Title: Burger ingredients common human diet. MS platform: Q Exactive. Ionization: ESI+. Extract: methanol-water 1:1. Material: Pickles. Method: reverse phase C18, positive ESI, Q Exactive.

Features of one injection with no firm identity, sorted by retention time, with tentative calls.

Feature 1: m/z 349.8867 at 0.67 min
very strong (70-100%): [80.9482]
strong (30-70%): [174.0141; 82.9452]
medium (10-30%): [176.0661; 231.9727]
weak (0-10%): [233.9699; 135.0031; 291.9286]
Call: Reads as inorganic or metal-containing ion. (p = 0.80)

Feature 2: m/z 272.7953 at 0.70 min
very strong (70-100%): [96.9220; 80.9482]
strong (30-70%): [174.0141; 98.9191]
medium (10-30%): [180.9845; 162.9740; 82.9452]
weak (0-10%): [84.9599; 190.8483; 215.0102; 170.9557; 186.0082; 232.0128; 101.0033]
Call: Reads as inorganic or metal-containing ion. (p = 0.65)

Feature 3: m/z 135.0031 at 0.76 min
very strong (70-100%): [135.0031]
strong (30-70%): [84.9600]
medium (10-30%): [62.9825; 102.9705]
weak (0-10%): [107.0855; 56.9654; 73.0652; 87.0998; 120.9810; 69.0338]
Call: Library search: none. No formula scored well.
